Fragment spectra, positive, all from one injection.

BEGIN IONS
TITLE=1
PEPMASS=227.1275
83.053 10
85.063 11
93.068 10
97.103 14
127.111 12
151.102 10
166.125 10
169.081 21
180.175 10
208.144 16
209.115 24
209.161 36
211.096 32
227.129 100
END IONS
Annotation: Ion formula probably C12H19O4+. A better scan would help confirm this. Retention 3.0 min.

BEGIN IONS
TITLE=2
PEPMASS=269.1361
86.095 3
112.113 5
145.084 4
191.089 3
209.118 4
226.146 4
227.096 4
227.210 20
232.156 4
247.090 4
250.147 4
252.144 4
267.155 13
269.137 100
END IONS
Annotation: Mass differences fit C2H4O2 to 209.118, C6H6 to 191.089. Fragments with one fitting formula: 112.113 C7H14N+, 86.095 C5H12N+. Commonly read as 86.095 (leucine or isoleucine immonium), though other structures fit. Retention 3.0 min.

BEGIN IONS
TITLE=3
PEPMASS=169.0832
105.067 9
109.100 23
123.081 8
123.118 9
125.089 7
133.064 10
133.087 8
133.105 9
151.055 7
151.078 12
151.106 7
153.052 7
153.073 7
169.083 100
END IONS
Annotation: Ion formula probably C7H14NaO3+. A better scan would help confirm this. Retention 3.0 min.

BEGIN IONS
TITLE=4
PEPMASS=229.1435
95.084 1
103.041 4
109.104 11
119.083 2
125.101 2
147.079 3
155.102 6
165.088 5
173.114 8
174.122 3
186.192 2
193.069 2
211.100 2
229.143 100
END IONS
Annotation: Ion formula probably C12H21O4+. This spectrum alone may not be enough to confirm it. Retention 3.1 min.

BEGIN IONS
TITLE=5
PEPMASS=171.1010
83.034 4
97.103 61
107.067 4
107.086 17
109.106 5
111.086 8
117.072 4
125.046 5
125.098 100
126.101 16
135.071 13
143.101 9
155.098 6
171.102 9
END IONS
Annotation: Likely formula C9H14O3 ([M+H]+, ion C9H15O3+). A better scan would help confirm this. Retention 3.1 min.
Structure candidates, most likely first: 3,3,6,6-tetramethyloxane-2,5-dione, CC1(C)CC(=O)C(C)(C)OC1=O as [M+H]+ (4%) | 2,2-dimethyl-4-oxocyclohexane-1-carboxylic acid, CC1(C)CC(=O)CCC1C(=O)O as [M+H]+ (4%) | Azelaic acid, O=C(O)CCCCCCCC(=O)O as [M+H-H2O]+ (3%) | 1,2,2-trimethyl-3-oxocyclopentane-1-carboxylic acid, CC1(C)C(=O)CCC1(C)C(=O)O as [M+H]+ (3%) | other (86%)

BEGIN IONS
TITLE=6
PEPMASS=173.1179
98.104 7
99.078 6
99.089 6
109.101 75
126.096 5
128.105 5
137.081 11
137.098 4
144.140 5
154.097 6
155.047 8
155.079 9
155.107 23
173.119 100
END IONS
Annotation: Fragment formulas: 155.107 C9H15O2+, 109.101 C8H13+. Likely formula C9H16O3 ([M+H]+, ion C9H17O3+). Retention 3.2 min.
Structure candidates for C9H16O3 [M+H]+, most likely first: Hexacyclonate, O=C(O)CC1(CO)CCCCC1 (39%) | 1,5-dimethyl-8-oxabicyclo[3.2.1]octane-6,7-diol, CC12CCCC(C)(O1)C(O)C2O (8%) | CC(O)C1OC2(C)CCCC1O2 (3%) | other (50%)

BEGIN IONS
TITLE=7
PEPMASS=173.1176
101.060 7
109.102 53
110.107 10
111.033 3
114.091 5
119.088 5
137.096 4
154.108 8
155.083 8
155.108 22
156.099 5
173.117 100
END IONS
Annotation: Likely formula C9H16O3 ([M+H]+, ion C9H17O3+). A better scan would help confirm this. Retention 3.3 min.
Structure candidates for C9H16O3 [M+H]+, most likely first: Hexacyclonate, O=C(O)CC1(CO)CCCCC1 (20%) | 3-hydroxy-2,2,3-trimethylcyclopentane-1-carboxylic acid, CC1(O)CCC(C(=O)O)C1(C)C (6%) | other (74%)

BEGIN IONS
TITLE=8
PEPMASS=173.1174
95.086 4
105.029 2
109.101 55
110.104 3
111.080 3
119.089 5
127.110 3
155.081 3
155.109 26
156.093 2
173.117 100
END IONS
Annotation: Likely formula C9H16O3 ([M+H]+, ion C9H17O3+). A better scan would help confirm this. Retention 3.3 min.

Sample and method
Sample origin: Homo sapiens
Mass spectrometer: maXis
Study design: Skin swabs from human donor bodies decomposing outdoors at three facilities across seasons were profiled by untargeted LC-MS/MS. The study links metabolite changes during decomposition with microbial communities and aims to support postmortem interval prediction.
Treatment: decomposition of donor body outdoors
Method: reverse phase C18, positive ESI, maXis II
Material: skin swab
Clinical group: deceased
Extract: 80% methanol
Project: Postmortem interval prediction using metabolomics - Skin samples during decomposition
